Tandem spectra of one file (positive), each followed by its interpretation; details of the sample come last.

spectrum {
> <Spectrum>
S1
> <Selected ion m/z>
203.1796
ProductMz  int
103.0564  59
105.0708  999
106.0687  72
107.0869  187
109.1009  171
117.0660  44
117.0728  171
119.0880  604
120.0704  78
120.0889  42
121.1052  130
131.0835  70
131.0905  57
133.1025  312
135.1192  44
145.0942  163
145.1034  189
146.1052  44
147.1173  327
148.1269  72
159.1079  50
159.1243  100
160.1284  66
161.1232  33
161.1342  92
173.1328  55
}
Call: Composition C15H23+; not identified further. This scan alone may not settle the call. Eluted at 50 s. Collision energy 20.

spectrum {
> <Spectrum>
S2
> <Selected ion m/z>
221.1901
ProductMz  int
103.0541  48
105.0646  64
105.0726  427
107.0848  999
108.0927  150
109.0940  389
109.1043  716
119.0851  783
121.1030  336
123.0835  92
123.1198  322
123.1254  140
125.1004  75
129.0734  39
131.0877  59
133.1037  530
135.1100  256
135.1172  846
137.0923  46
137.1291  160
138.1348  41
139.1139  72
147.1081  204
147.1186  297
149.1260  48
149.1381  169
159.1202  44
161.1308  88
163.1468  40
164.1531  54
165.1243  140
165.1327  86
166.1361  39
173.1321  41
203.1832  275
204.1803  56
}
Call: Composition C15H25O+; not identified further. This scan alone may not settle the call. Some main peaks are unassigned, so the spectrum may be mixed. Eluted at 51 s. Collision energy 20.

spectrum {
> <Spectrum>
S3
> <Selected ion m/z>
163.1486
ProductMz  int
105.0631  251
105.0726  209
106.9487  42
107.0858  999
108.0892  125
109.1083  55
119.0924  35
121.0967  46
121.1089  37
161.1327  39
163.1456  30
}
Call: Losses from the precursor: C4H8 to 107.0858. Low-mass fragments fit 107.0858 C8H11+. Tentative formulas, best first: C12H19+ (score 0.17, explains 30%). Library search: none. Eluted at 51 s. Collision energy 20.

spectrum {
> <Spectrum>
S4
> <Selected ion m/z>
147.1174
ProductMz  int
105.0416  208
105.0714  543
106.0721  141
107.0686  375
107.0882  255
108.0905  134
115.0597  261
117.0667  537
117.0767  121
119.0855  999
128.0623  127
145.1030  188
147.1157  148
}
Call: Composition C11H15+; not identified further. May be an in-source fragment. Some main peaks are unassigned, so the spectrum may be mixed. Eluted at 51 s. Collision energy 20.

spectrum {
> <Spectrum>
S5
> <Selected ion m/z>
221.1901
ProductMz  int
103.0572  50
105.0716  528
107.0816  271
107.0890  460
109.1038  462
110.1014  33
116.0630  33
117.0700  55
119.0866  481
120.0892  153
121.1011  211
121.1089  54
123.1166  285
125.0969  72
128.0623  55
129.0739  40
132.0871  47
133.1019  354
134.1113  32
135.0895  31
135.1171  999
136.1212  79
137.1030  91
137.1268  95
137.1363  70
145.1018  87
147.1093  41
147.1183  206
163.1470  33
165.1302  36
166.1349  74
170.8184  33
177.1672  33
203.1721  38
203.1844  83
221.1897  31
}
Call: Composition C15H25O+; not identified further. Eluted at 51 s. Collision energy 20.

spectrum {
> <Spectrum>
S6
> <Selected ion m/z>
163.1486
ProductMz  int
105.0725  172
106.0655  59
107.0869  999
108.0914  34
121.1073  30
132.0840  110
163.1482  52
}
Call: Losses from the precursor: C4H8 to 107.0869. Formula: undetermined. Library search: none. Eluted at 51 s. Collision energy 20.

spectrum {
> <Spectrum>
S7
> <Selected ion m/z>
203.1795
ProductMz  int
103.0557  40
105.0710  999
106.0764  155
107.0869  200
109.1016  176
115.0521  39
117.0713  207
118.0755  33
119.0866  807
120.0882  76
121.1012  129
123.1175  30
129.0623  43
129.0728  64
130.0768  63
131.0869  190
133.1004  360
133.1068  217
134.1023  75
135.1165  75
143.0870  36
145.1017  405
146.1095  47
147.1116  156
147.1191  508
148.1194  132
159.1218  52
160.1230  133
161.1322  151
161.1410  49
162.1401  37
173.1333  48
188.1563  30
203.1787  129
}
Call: Composition C15H23+; not identified further. This scan alone may not settle the call. Eluted at 52 s. Collision energy 20.

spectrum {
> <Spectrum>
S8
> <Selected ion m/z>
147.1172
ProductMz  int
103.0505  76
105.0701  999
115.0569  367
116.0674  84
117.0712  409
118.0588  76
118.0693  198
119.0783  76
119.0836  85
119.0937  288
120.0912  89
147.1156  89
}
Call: Composition C11H15+; not identified further. May be an in-source fragment. Eluted at 52 s. Collision energy 20.

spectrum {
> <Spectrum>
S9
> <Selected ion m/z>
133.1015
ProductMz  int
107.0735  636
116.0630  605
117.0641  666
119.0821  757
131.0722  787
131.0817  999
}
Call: Composition C10H13+; not identified further. May be an in-source fragment. Some main peaks are unassigned, so the spectrum may be mixed. Eluted at 53 s. Collision energy 20.

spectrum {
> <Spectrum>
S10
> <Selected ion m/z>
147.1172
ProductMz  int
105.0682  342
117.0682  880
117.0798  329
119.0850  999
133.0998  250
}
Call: Composition C11H15+; not identified further. May be an in-source fragment. Some main peaks are unassigned, so the spectrum may be mixed. Eluted at 53 s. Collision energy 20.

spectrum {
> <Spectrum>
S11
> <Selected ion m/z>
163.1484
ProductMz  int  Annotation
105.0726  146
107.0851  999  C8H11+ loss of C4H8
107.0909  453
108.0264  168
108.0911  84
109.1023  58
119.0864  86  C9H11+ loss of C3H8
121.1018  110
122.1041  44
133.1046  35
163.1515  132
}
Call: Best ion formula, uncertain: C12H19+. The call may need more than this one scan. Estimated probability 0.63. Eluted at 54 s. Collision energy 20.

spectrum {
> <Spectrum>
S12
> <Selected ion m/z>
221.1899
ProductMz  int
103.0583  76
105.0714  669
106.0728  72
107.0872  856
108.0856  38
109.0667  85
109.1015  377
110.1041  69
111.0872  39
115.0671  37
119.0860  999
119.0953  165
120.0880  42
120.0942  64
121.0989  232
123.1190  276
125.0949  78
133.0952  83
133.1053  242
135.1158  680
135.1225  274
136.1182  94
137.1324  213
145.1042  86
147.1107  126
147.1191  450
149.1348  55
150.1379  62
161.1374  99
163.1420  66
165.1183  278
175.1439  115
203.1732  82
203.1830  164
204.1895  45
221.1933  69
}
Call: Composition C15H25O+; not identified further. This scan alone may not settle the call. Some main peaks are unassigned, so the spectrum may be mixed. Eluted at 54 s. Collision energy 20.

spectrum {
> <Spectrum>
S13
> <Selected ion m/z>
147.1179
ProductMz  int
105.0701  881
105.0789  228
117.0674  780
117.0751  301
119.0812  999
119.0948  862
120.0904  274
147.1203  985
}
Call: Losses from the precursor: C3H6 to 105.0701. Low-mass fragments fit 105.0701 C8H9+. Formula: undetermined. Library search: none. Eluted at 54 s. Collision energy 20.

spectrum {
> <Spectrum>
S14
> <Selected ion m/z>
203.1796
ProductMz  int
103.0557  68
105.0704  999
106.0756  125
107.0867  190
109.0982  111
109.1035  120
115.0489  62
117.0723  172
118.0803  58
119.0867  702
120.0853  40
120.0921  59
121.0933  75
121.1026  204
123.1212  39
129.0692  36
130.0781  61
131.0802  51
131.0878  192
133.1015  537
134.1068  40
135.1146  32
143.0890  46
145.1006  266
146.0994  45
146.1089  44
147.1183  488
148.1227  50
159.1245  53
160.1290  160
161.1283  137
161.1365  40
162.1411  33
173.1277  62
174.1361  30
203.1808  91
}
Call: Composition C15H23+; not identified further. This scan alone may not settle the call. Eluted at 55 s. Collision energy 20.

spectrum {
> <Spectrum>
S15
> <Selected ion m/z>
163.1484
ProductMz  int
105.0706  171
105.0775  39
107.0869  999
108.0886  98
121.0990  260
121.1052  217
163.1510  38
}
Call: Best ion formula, uncertain: C12H19+. The call may need more than this one scan. Eluted at 55 s. Collision energy 20.

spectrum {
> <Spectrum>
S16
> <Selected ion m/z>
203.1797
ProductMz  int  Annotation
105.0714  999
106.0755  82
107.0865  288  C8H11+ loss of C7H12
109.1026  130
115.0520  39
117.0697  214  C9H9+ loss of C6H14
118.0741  53
119.0865  699  C9H11+ loss of C6H12
120.0892  66
121.0991  108
121.1054  35
122.0968  72
131.0762  56
131.0865  143  C10H11+ loss of C5H12
132.0932  51
133.1017  429  C10H13+ loss of C5H10
134.1067  98
145.1024  359
146.1096  38
147.1173  484  C11H15+ loss of C4H8
148.1214  95
160.1222  63
160.1304  85
161.1272  89
161.1361  136
174.1258  54
174.1381  38
203.1799  125  C15H23+ (precursor)
}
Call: Composition C15H23+; not identified further. This scan alone may not settle the call. Estimated probability 0.97. Eluted at 56 s. Collision energy 20.

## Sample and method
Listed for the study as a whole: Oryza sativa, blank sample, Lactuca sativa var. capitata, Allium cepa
MS platform: Waters Xevo G2 Q-Tof
Sample metadata: organism: Lindera praecox; tissue: leaf, stem
Study: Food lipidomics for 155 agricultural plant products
